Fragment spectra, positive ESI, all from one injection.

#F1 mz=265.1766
INTENSE [above 33% of base peak]: 59.0608 [C2H7N2+]	124.0871 [C6H10N3+]	148.0870 [C8H10N3+]	165.1136 [C8H13N4+]	206.1402 [C10H16N5+]	207.1242 [C10H15N4O+]
MODERATE [8-33%]: 84.9598	166.0976 [C8H12N3O+]	218.9840	260.8820
FAINT [below 8%]: 116.9716	208.1280	242.8716	265.1763 [C12H21N6O+ (precursor)]
Annotation: Tentative composition C12H21N6O+. This ion alone may not settle the call. Confidence 0.76. Retention 496 s.

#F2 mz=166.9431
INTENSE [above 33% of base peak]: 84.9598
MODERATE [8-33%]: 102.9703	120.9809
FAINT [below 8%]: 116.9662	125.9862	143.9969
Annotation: Reads as inorganic or metal-containing ion. Confidence 0.80. Retention 537 s.

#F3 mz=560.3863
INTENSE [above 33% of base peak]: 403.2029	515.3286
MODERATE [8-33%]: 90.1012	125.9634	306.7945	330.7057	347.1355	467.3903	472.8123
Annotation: Tentative formulas, best first: C33H55NO4P+, score 0.15. Neutral losses: C2H7N to 515.3286. Retention 358 s.

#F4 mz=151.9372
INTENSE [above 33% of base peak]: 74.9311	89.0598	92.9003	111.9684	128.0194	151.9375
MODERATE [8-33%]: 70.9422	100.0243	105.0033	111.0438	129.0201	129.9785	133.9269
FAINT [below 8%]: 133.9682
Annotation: Reads as inorganic or metal-containing ion. Confidence 0.80. Retention 564 s.

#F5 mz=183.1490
INTENSE [above 33% of base peak]: 59.0609 [C2H7N2+]	113.9638	123.0917 [C7H11N2+]	183.1489 [C10H19N2O+ (precursor)]
MODERATE [8-33%]: 83.0605 [C4H7N2+]	84.0809 [C5H10N+]	99.0918 [C5H11N2+]	111.0917 [C6H11N2+]	124.1122 [C8H14N+]	125.0712 [C6H9N2O+]	125.1070 [C7H13N2+]	131.9742	141.1386 [C8H17N2+]	155.9745
Annotation: Tentative composition C10H19N2O+. Confidence 0.69. Retention 492 s.

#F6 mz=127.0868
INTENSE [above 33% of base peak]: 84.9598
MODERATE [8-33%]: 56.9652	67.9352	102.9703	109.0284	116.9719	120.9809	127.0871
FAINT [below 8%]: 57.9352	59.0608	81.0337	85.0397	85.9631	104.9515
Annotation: Likely formula C6H10N2O ([M+H]+, ion C6H11N2O+). Much of the strong signal is not assigned to this ion. Retention 496 s.

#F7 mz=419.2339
INTENSE [above 33% of base peak]: 57.0704 [C4H9+]	251.0468 [C12H12O4P+]	307.1094 [C16H20O4P+]	363.1718 [C20H28O4P+]
MODERATE [8-33%]: 80.9480	177.1274 [C12H17O+]
FAINT [below 8%]: 59.0496	82.9449	202.1988	219.1392	252.0506	296.9050	364.1730
Annotation: [M+H]+ of C24H35O4P; a weak lead is CC(C)(C)c1ccc(OP(=O)(O)Oc2ccccc2C(C)(C)C)c(C(C)(C)C)c1 or something close to it. Class: Organic phosphoric acids and derivatives. Confidence 0.50. Retention 332 s.
Possible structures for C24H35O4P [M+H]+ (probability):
CC(C)(C)c1ccc(OP(=O)(O)Oc2ccccc2C(C)(C)C)c(C(C)(C)C)c1 (0.22)
CC(C)(C)c1ccc(OP(=O)(O)Oc2ccc(C(C)(C)C)cc2C(C)(C)C)cc1 (in silico) (0.05)
not listed (0.73)

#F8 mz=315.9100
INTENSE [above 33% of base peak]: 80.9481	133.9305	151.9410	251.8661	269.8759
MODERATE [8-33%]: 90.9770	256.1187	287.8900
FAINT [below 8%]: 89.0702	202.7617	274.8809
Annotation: Reads as inorganic or metal-containing ion. Confidence 0.80. Retention 419 s.

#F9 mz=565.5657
INTENSE [above 33% of base peak]: 282.2791 [C18H36NO+]	310.3095 [C20H40NO+]
MODERATE [8-33%]: 80.9480	281.2941 [C18H37N2+]	283.2835	309.3254 [C20H41N2+]	311.3117	327.3373 [C20H43N2O+]
FAINT [below 8%]: 64.9778	150.1359	191.1750 [C9H23N2O2+]	195.0063	219.0244	454.7416
Annotation: [M+H]+ of C36H72N2O2; probably N-[2-(hexadecanoylamino)ethyl]octadecanamide, CCCCCCCCCCCCCCCCCC(=O)NCCNC(=O)CCCCCCCCCCCCCCC or a near isomer. Confidence 0.71. Retention 457 s.
Possible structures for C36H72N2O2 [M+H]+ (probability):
N-[2-(hexadecanoylamino)ethyl]octadecanamide, CCCCCCCCCCCCCCCCCC(=O)NCCNC(=O)CCCCCCCCCCCCCCC (0.71)
not listed (0.29)

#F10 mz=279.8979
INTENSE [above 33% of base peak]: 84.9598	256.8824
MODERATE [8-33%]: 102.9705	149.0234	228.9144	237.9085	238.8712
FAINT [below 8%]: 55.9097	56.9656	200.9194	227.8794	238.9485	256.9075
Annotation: Reads as inorganic or metal-containing ion. Confidence 0.80. Retention 555 s.

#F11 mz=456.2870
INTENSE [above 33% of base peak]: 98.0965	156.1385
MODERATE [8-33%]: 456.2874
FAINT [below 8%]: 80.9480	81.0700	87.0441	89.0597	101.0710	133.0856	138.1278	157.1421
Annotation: Fragments with one fitting formula: 156.1385 C9H18NO+, 101.0710 C4H9N2O+, 98.0965 C6H12N+, 89.0597 C4H9O2+, 87.0441 C4H7O2+. Retention 315 s.

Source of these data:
Source given for the study: environmental samples
Instrument: Q Exactive
Preparation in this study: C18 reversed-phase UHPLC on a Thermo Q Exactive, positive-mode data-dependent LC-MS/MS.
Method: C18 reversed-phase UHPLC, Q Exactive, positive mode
Data set: EMP 500 Metabolomics
Repository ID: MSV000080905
